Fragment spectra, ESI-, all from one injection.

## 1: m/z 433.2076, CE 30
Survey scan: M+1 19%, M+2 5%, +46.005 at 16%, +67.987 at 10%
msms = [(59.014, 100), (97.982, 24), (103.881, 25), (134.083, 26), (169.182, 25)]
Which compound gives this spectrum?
Ion formula probably C20H33O10-. Observed at 27.6 min.

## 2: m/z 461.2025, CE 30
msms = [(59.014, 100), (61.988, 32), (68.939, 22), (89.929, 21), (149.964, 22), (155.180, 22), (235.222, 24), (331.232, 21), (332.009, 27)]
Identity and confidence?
Ion formula probably C21H33O11-. A better scan would help confirm this. Some main peaks are unassigned, so the spectrum may be mixed. The spectrum may be mixed. Observed at 27.6 min.

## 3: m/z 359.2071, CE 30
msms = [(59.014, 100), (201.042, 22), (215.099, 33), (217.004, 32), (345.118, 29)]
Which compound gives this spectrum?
Ion formula probably C18H31O7-. The spectrum may be mixed. Observed at 27.6 min.

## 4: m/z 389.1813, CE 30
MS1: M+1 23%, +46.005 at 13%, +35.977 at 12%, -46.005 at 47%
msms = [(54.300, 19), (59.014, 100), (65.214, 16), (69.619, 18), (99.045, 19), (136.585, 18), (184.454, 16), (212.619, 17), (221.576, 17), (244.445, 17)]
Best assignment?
Fragments: 99.045 C5H7O2-, 59.014 C2H3O2-. Composition C18H29O9-; not identified further. Some main peaks are unassigned, so the spectrum may be mixed. Observed at 27.6 min.

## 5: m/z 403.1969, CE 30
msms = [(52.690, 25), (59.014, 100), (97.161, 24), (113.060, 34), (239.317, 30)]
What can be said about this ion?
Assigned ions: 113.060 C6H9O2-, 59.014 C2H3O2-. Ion formula probably C19H31O9-. The spectrum may be mixed. Observed at 27.6 min.

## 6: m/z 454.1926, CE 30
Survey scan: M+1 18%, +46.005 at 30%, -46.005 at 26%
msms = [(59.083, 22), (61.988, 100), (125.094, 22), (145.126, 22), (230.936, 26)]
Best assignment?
Formula candidates: C18H32NO12- 0.33. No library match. Observed at 27.6 min.

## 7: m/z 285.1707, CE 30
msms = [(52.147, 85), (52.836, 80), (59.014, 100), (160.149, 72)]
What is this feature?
Ion formula probably C15H25O5-. A better scan would help confirm this. The spectrum may be mixed. Observed at 27.6 min.

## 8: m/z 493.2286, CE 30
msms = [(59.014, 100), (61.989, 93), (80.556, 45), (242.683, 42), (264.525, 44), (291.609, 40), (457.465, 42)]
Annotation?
Composition C22H37O12-; not identified further. This ion alone may not settle the call. Some main peaks are unassigned, so the spectrum may be mixed. The spectrum may be mixed. Observed at 27.6 min.

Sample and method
Organism: Caenorhabditis elegans
Acquired on: Thermo Orbitrap ID-X Tribrid
Run details: genotype: osm-8(dr170) ptr-23(dr180) double mutant; material: whole worms (day 1 adults); time: day 1 adult; method: negative mode lipidomics, C18; medium: NGM plates with OP50, 51 mM NaCl; sample source: C.Elegans tissue
Study: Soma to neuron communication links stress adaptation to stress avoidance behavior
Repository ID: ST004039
